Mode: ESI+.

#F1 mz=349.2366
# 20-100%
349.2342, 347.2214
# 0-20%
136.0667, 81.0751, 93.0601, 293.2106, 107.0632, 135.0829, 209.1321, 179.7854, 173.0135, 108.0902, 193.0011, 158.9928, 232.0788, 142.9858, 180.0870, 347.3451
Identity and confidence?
Ion formula C21H33O4+; adduct and structure open. A better scan would help confirm this. Retention time: 3.5 min.

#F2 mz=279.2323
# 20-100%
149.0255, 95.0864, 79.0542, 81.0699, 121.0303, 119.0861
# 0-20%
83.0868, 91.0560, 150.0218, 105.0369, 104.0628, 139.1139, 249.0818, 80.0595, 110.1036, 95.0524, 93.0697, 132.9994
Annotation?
Ion formula C18H31O2+; adduct and structure open. A better scan would help confirm this. Some main peaks are unassigned, so the spectrum may be mixed. Retention time: 3.5 min.

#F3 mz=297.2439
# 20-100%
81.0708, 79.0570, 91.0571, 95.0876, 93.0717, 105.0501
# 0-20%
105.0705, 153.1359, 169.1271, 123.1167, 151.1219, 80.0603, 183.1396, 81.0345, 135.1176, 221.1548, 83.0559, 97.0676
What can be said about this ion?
Tentative composition C18H33O3+. Some main peaks are unassigned, so the spectrum may be mixed. Retention time: 3.5 min.

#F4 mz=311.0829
# 20-100%
156.0786, 108.0476 [C3H10NOS+], 92.0508 [C6H6N+ (piece *c1ccc(N)cc1)], 81.0717, 95.0852 [C7H11+], 156.0111 [C6H6NO2S+ (piece *S(=O)(=O)c1ccc(N)cc1)], 154.0583, 79.0564
# 0-20%
80.0506 [C5H6N+], 91.0570 [C4H11S+], 93.0559, 110.0622, 141.0584, 188.9245, 83.0521, 84.0474, 124.0490, 82.0755
What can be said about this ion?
[M+H]+ of C12H14N4O4S, probably Sulfadimethoxine, COc1cc(NS(=O)(=O)c2ccc(N)cc2)nc(OC)n1. Estimated probability 0.81. Retention time: 3.5 min.
Possible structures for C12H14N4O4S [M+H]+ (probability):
  Sulfadimethoxine, COc1cc(NS(=O)(=O)c2ccc(N)cc2)nc(OC)n1 (81%)
  sulphamoprine, COc1cc(OC)nc(NS(=O)(=O)c2ccc(N)cc2)n1 (9%)
  not listed (10%)

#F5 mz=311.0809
# 20-100%
156.0788, 108.0456 [C6H6NO+], 92.0518 [C3H10NS+], 154.0601 [C6H8N3O2+ (piece *Nc1cc(OC)nc(OC)n1)], 83.0885, 105.0701 [C8H9+], 81.0704 [C6H9+]
# 0-20%
173.0629 [C8H13O2S+], 311.0800 [C12H15N4O4S+ (precursor)], 145.1013, 269.0140, 110.0350 [C4H4N3O+], 97.1028, 80.0492 [C5H6N+], 95.0496 [C6H7O+], 99.0548 [C4H7N2O+], 173.9253, 156.0111 [C6H6NO2S+ (piece *S(=O)(=O)c1ccc(N)cc1)]
What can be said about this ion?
[M+H]+ of C12H14N4O4S, probably Sulfadimethoxine, COc1cc(NS(=O)(=O)c2ccc(N)cc2)nc(OC)n1. Estimated probability 0.78. Retention time: 3.5 min.
Possible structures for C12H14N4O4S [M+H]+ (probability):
  Sulfadimethoxine, COc1cc(NS(=O)(=O)c2ccc(N)cc2)nc(OC)n1 (78%)
  Sulfadoxine, COc1ncnc(NS(=O)(=O)c2ccc(N)cc2)c1OC (8%)
  sulphamoprine, COc1cc(OC)nc(NS(=O)(=O)c2ccc(N)cc2)n1 (5%)
  not listed (9%)

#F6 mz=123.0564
# 20-100%
123.0563 [C6H7N2O+ (precursor)], 80.0511 [C5H6N+ (loss of HNCO)], 96.0458 [C5H6NO+ (loss of HCN)]
# 0-20%
78.0354 [C5H4N+ (loss of CH3NO)], 106.0298 [C6H4NO+ (loss of NH3)], 76.0246, 105.0453, 81.0548
Best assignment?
[M+H]+ of C6H6N2O, probably Nicotinamide, NC(=O)c1cccnc1. A better scan would help confirm this. Estimated probability 0.78. Retention time: 3.5 min.
Possible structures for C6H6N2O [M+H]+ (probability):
  Nicotinamide, NC(=O)c1cccnc1 (78%)
  not listed (22%)

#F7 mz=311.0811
# 20-100%
156.0786, 108.0457 [C6H6NO+], 92.0506 [C6H6N+ (piece *c1ccc(N)cc1)], 311.0825 [C12H15N4O4S+ (precursor)], 154.0577, 110.0615 [C6H8NO+], 245.1043 [C12H13N4O2+ (loss of H2O2S)]
# 0-20%
79.0554 [C6H7+], 81.0722, 99.0555 [C4H7N2O+], 91.0553 [C7H7+], 155.0723, 84.0329, 107.0867 [C8H11+], 124.0520, 260.2109, 227.1057, 230.0764
What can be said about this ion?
[M+H]+ of C12H14N4O4S, probably Sulfadimethoxine, COc1cc(NS(=O)(=O)c2ccc(N)cc2)nc(OC)n1. Estimated probability 0.80. Retention time: 3.5 min.
Possible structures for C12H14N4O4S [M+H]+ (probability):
  Sulfadimethoxine, COc1cc(NS(=O)(=O)c2ccc(N)cc2)nc(OC)n1 (80%)
  sulphamoprine, COc1cc(OC)nc(NS(=O)(=O)c2ccc(N)cc2)n1 (6%)
  Sulfadoxine, COc1ncnc(NS(=O)(=O)c2ccc(N)cc2)c1OC (3%)
  not listed (11%)

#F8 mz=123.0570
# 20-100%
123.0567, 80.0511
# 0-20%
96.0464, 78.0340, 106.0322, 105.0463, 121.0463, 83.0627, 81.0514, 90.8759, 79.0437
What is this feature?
Tentative composition C4H12O2P+. May be an in-source fragment. Retention time: 3.5 min.

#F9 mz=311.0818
# 20-100%
92.0508 [C6H6N+ (piece *c1ccc(N)cc1)], 156.0784, 108.0476 [C3H10NOS+], 173.0592, 93.0590, 79.0564, 81.0711 [C6H9+], 81.0343 [C5H5O+]
# 0-20%
163.1141, 156.0124 [C6H6NO2S+ (piece *S(=O)(=O)c1ccc(N)cc1)], 157.0507, 84.0468, 245.1053 [C12H13N4O2+ (loss of H2O2S)], 80.0589, 95.0869 [C7H11+], 99.0563 [C4H7N2O+], 105.0754, 179.1470
What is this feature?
[M+H]+ of C12H14N4O4S, probably Sulfadimethoxine, COc1cc(NS(=O)(=O)c2ccc(N)cc2)nc(OC)n1. Estimated probability 0.78. Retention time: 3.6 min.
Possible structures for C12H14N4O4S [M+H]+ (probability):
  Sulfadimethoxine, COc1cc(NS(=O)(=O)c2ccc(N)cc2)nc(OC)n1 (78%)
  sulphamoprine, COc1cc(OC)nc(NS(=O)(=O)c2ccc(N)cc2)n1 (7%)
  Sulfadoxine, COc1ncnc(NS(=O)(=O)c2ccc(N)cc2)c1OC (5%)
  not listed (10%)

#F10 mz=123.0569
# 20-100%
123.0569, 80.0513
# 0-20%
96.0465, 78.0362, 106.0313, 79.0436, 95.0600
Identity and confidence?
Neutral losses: HCN to 96.0465, HNCO to 80.0513. Retention time: 3.6 min.

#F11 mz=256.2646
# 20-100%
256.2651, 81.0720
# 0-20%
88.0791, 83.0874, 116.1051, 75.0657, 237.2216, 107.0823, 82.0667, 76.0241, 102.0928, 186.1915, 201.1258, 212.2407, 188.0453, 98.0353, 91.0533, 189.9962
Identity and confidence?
Fragments with one fitting formula: 102.0928 C5H12NO+. Retention time: 3.6 min.

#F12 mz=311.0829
# 20-100%
156.0788, 108.0458 [C6H6NO+], 92.0501 [C6H6N+], 156.0142
# 0-20%
155.0753, 105.0709 [C8H9+], 141.0584, 91.0560, 110.0620, 157.0798, 85.0505, 154.0664 [C11H8N+], 79.0558 [C6H7+], 80.0503 [C5H6N+], 157.0130, 173.0561 [C6H9N2O4+], 279.2204, 86.0218
Annotation?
[M+H]+ of C12H14N4O4S; probably Sulfadimethoxine, COc1cc(NS(=O)(=O)c2ccc(N)cc2)nc(OC)n1 or a near isomer. Estimated probability 0.77. Retention time: 3.6 min.
Possible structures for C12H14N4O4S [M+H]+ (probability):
  Sulfadimethoxine, COc1cc(NS(=O)(=O)c2ccc(N)cc2)nc(OC)n1 (48%)
  Sulfadoxine, COc1ncnc(NS(=O)(=O)c2ccc(N)cc2)c1OC (8%)
  sulphamoprine, COc1cc(OC)nc(NS(=O)(=O)c2ccc(N)cc2)n1 (7%)
  not listed (37%)

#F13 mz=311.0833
# 20-100%
92.0513 [C3H10NS+], 156.0762 [C6H10N3O2+ (piece *Nc1cc(OC)nc(OC)n1)], 108.0460, 109.0474, 109.1049, 141.0583, 173.0591
# 0-20%
156.0118 [C6H6NO2S+ (piece *S(=O)(=O)c1ccc(N)cc1)], 110.0631, 154.0626, 83.0865 [C6H11+], 81.0367, 95.0860 [C7H11+], 157.0142, 157.0849, 277.2172, 82.0690, 124.0616 [C3H10NO4+]
Annotation?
[M+H]+ of C12H14N4O4S, probably Sulfadimethoxine, COc1cc(NS(=O)(=O)c2ccc(N)cc2)nc(OC)n1. Estimated probability 0.78. Retention time: 3.6 min.
Possible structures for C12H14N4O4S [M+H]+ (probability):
  Sulfadimethoxine, COc1cc(NS(=O)(=O)c2ccc(N)cc2)nc(OC)n1 (78%)
  sulphamoprine, COc1cc(OC)nc(NS(=O)(=O)c2ccc(N)cc2)n1 (9%)
  Sulfadoxine, COc1ncnc(NS(=O)(=O)c2ccc(N)cc2)c1OC (9%)
  not listed (4%)

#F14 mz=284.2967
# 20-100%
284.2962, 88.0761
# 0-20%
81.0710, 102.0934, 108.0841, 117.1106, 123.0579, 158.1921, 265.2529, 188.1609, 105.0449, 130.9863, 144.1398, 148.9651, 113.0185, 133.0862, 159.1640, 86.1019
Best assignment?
Tentative composition C18H38NO+. Retention time: 3.7 min.

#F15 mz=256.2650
# 20-100%
256.2655 [C16H34NO+ (precursor)]
# 0-20%
84.0822 [C5H10N+], 98.0972 [C6H12N+], 238.2569, 88.0768 [C4H10NO+], 83.0907, 95.0863 [C7H11+], 97.1011 [C7H13+], 168.1735 [C11H22N+ (loss of C5H12O)], 83.0762, 199.0809, 210.0464, 237.1179, 169.1013, 179.9895, 112.1089, 79.0572, 75.9826
Identity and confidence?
C16H34NO+; most likely C16H33NO as [M+H]+. No structure assigned. A better scan would help confirm this. Estimated probability 0.77. Retention time: 3.8 min.

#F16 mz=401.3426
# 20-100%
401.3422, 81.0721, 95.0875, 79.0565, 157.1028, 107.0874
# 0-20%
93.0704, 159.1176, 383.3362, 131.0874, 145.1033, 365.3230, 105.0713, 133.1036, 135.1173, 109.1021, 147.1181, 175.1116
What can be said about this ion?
Ion formula C27H45O2+; adduct and structure open. A better scan would help confirm this. Retention time: 3.8 min.

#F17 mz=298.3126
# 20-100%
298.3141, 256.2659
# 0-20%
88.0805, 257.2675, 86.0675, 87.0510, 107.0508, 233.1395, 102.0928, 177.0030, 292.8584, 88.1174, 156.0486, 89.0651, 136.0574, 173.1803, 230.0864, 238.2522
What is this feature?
Neutral losses: C3H6 to 256.2659. Fragments with one fitting formula: 102.0928 C5H12NO+. Retention time: 3.8 min.

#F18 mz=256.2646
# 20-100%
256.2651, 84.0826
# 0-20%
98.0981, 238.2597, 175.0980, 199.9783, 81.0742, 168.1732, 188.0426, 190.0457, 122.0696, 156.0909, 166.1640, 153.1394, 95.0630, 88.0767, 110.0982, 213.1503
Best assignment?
Tentative composition C16H34NO+. A better scan would help confirm this. Retention time: 3.8 min.

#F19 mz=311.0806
# 20-100%
156.0775 [C6H10N3O2+ (piece *Nc1cc(OC)nc(OC)n1)], 92.0511 [C6H6N+ (piece *c1ccc(N)cc1)], 108.0468, 88.0774 [C4H10NO+], 311.0815 [C12H15N4O4S+ (precursor)]
# 0-20%
127.0503 [C5H7N2O2+], 76.0250, 155.0855, 250.0754, 270.2791, 149.1408, 309.3149, 237.2286, 122.0816, 113.0648, 206.0224 [C5H8N3O4S+], 215.0764 [C7H11N4O4+ (loss of C5H4S)], 189.1145 [C10H13N4+]
Identity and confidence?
[M+H]+ of C12H14N4O4S, probably Sulfadimethoxine, COc1cc(NS(=O)(=O)c2ccc(N)cc2)nc(OC)n1. Estimated probability 0.78. Retention time: 3.8 min.
Possible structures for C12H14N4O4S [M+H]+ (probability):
  Sulfadimethoxine, COc1cc(NS(=O)(=O)c2ccc(N)cc2)nc(OC)n1 (78%)
  sulphamoprine, COc1cc(OC)nc(NS(=O)(=O)c2ccc(N)cc2)n1 (12%)
  Sulfadoxine, COc1ncnc(NS(=O)(=O)c2ccc(N)cc2)c1OC (6%)
  not listed (4%)

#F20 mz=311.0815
# 20-100%
108.0479 [C3H10NOS+], 156.0753 [C6H10N3O2+ (piece *Nc1cc(OC)nc(OC)n1)], 156.0087, 92.0512 [C6H6N+ (piece *c1ccc(N)cc1)], 80.0502 [C5H6N+], 218.0240 [C6H8N3O4S+ (piece *S(=O)(=O)Nc1cc(OC)nc(OC)n1)]
# 0-20%
173.0595, 98.9854, 141.0551 [C7H9O3+], 81.0712 [C6H9+], 125.0664, 127.0575 [C7H11S+], 163.0946, 116.1101, 84.0475, 85.1047, 272.0608, 121.1020 [C9H13+]
Identity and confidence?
[M+H]+ of C12H14N4O4S, probably Sulfadimethoxine, COc1cc(NS(=O)(=O)c2ccc(N)cc2)nc(OC)n1. Estimated probability 0.77. Retention time: 3.8 min.
Possible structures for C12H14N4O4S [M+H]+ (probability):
  Sulfadimethoxine, COc1cc(NS(=O)(=O)c2ccc(N)cc2)nc(OC)n1 (77%)
  sulphamoprine, COc1cc(OC)nc(NS(=O)(=O)c2ccc(N)cc2)n1 (12%)
  Sulfadoxine, COc1ncnc(NS(=O)(=O)c2ccc(N)cc2)c1OC (6%)
  not listed (5%)

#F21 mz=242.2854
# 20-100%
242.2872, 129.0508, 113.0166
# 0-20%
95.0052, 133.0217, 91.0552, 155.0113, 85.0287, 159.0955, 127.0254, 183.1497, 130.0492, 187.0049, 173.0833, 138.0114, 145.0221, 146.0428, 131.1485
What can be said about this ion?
Unknown. Retention time: 3.8 min.

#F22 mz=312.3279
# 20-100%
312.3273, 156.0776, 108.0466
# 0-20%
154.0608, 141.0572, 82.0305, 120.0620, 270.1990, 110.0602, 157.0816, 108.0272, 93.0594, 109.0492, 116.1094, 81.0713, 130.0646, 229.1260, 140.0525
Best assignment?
Fragments with one fitting formula: 81.0713 C6H9+. Retention time: 3.8 min.

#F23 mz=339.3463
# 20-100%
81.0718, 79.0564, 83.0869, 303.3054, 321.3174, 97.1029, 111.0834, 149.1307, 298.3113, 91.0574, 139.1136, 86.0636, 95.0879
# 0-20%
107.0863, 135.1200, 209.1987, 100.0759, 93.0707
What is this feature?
Fragments with one fitting formula: 107.0863 C8H11+, 97.1029 C7H13+, 93.0707 C7H9+, 83.0869 C6H11+. Retention time: 3.9 min.

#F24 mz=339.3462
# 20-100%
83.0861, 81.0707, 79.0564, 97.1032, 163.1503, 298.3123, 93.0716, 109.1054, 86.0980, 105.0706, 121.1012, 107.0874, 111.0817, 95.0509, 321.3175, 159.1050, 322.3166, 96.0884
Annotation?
Fragments with one fitting formula: 111.0817 C7H11O+, 105.0706 C8H9+, 95.0509 C6H7O+, 86.0980 C5H12N+, 83.0861 C6H11+, 81.0707 C6H9+. Retention time: 3.9 min.

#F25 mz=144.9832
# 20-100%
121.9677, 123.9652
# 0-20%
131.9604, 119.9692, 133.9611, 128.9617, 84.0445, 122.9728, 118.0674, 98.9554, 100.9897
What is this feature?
Tentative composition C5H2N2NaS+. A better scan would help confirm this. Some main peaks are unassigned, so the spectrum may be mixed. Retention time: 3.9 min.

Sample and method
Species: Mus musculus
Acquired on: maXis
Preparation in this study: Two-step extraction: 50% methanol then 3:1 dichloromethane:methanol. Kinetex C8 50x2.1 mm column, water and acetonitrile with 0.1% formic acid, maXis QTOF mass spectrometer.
Material: heart tissue
Health: uninfected control
Data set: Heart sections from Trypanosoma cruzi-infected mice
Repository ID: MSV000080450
